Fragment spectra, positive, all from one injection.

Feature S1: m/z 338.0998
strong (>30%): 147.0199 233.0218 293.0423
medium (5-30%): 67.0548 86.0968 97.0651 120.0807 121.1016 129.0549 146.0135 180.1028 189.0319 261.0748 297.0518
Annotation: Mass differences fit C2H7N to 293.0423. Low-mass fragments fit 129.0549 C6H9O3+, 121.1016 C9H13+, 120.0807 C8H10N+, 97.0651 C6H9O+, 86.0968 C5H12N+, 67.0548 C5H7+. No confident formula. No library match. Observed at 2.4 min.

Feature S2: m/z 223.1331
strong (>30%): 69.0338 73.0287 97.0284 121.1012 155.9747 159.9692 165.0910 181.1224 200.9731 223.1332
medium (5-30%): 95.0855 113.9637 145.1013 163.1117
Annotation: Mass differences fit C2H2O to 181.1224, C2H4O2 to 163.1117. Low-mass fragments fit 145.1013 C11H13+, 121.1012 C9H13+, 95.0855 C7H11+, 73.0287 C3H5O2+, 69.0338 C4H5O+. No confident formula. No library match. Observed at 2.5 min.

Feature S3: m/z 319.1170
strong (>30%): 99.0441 [C5H7O2+]
medium (5-30%): 70.0655 81.0701 [C6H9+] 95.0857 [C7H11+] 112.0757 140.0711 185.1326 [C14H17+ (C3H2O6 lost)] 227.1276
weak (<5%): 83.0857 [C6H11+] 95.0491 [C6H7O+] 105.0703 119.0856 125.0596 163.1118 [C11H15O+ (C6H4O5 lost)]
Annotation: Ion formula probably C17H19O6+. Observed at 2.6 min.

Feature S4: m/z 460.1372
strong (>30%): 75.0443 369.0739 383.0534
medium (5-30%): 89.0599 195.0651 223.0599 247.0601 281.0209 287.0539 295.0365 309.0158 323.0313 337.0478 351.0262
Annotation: Mass differences fit C3H9NO2 to 369.0739. Low-mass fragments fit 89.0599 C4H9O2+, 75.0443 C3H7O2+. Formula candidates: C18H26N3O9S+ 0.23. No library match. Observed at 2.5 min.

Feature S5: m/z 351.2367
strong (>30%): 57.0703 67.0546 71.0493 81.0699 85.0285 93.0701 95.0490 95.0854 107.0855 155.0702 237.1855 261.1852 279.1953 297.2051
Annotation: Mass differences fit 3 H2O to 297.2051. Formula candidates: C17H35O7+ 0.84. If right, neutral C17H34O7, [M+H]+. Assuming C17H35O7+: peaks explained: 297.2051 C17H29O4+, 279.1953 C17H27O3+, 261.1852 C17H25O2+, 237.1855 C15H25O2+, 155.0702 C8H11O3+, 107.0855 C8H11+, 95.0854 C7H11+, 95.0490 C6H7O+, 93.0701 C7H9+, 85.0285 C4H5O2+, 81.0699 C6H9+, 71.0493 C4H7O+, 67.0546 C5H7+, 57.0703 C4H9+. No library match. Observed at 2.6 min.

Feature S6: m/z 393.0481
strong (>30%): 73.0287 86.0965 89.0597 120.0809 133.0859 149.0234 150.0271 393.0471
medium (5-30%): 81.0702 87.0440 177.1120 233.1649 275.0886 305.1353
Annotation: Low-mass fragments fit 120.0809 C8H10N+, 89.0597 C4H9O2+, 87.0440 C4H7O2+, 86.0965 C5H12N+, 81.0702 C6H9+, 73.0287 C3H5O2+. No confident formula. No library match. Observed at 2.5 min.

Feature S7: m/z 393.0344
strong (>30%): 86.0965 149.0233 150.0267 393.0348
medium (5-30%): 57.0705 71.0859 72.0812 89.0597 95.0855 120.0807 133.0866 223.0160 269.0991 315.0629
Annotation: Low-mass fragments fit 133.0866 C6H13O3+, 120.0807 C8H10N+, 95.0855 C7H11+, 89.0597 C4H9O2+, 86.0965 C5H12N+, 72.0812 C4H10N+, 71.0859 C5H11+, 57.0705 C4H9+. Formula candidates: C11H13N4O10S+ 0.13. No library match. Observed at 2.6 min.

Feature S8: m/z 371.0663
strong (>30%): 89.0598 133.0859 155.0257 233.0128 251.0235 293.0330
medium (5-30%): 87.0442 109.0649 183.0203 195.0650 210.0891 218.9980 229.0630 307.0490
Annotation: Low-mass fragments fit 109.0649 C7H9O+, 89.0598 C4H9O2+, 87.0442 C4H7O2+. Formula candidates: C13H17N4O5P2+ 0.10. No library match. Observed at 2.5 min.

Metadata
Source given for the study: environmental samples
Instrument: Q Exactive
Study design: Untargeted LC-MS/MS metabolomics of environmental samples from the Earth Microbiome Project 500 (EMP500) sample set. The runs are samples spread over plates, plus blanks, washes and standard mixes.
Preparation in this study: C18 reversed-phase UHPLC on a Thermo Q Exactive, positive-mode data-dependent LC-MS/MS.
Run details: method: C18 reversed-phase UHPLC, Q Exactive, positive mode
Study: EMP 500 Metabolomics
Tags: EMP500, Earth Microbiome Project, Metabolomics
